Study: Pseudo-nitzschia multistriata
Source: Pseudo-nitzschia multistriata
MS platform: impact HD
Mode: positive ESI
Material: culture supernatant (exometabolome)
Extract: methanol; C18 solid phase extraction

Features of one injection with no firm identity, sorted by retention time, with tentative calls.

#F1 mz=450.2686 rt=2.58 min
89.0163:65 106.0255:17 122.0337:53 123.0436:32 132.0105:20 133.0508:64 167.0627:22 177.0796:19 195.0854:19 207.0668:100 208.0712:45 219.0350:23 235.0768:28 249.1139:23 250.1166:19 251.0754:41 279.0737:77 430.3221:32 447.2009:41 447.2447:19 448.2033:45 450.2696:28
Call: Fragments with one fitting formula: 133.0508 C6H5N4+. No formula scored well. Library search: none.

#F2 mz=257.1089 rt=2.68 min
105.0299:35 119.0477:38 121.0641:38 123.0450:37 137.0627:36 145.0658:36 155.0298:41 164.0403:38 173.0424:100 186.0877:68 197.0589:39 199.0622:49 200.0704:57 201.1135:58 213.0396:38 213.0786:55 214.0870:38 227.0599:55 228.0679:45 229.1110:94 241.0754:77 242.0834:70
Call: No formula scored well. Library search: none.

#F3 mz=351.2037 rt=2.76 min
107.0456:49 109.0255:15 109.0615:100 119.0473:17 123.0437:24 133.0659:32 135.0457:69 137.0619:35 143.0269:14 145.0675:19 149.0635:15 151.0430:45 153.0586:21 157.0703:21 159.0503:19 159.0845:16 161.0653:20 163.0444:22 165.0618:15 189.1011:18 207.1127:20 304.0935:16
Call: No formula scored well. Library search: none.

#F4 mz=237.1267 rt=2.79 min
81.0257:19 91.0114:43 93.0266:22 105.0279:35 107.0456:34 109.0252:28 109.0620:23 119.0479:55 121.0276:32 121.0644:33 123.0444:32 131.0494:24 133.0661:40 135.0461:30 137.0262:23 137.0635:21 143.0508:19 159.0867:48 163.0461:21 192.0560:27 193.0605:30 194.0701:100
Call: No formula scored well. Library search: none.

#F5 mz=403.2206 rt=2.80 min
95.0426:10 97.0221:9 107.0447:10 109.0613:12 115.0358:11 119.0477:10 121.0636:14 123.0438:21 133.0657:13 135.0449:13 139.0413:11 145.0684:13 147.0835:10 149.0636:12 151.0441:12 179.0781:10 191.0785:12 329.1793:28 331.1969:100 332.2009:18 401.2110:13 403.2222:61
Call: No formula scored well. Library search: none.

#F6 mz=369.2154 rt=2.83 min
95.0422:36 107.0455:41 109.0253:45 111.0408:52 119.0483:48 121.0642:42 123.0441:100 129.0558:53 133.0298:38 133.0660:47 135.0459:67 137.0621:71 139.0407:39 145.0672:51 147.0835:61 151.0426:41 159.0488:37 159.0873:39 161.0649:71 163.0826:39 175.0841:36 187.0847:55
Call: No formula scored well. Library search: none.

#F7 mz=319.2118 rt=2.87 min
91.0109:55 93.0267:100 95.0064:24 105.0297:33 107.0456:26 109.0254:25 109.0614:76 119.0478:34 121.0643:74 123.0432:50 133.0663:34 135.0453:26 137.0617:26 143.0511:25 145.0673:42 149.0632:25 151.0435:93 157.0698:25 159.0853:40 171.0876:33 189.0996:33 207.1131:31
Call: Fragments with one fitting formula: 171.0876 C6H11N4O2+. No formula scored well. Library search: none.

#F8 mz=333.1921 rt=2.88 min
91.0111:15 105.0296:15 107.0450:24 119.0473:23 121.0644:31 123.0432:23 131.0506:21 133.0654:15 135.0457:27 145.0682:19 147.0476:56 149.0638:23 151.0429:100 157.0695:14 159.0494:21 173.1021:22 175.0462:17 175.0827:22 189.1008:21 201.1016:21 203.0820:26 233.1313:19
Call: Fragments with one fitting formula: 121.0644 C8H9O+. No formula scored well. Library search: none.
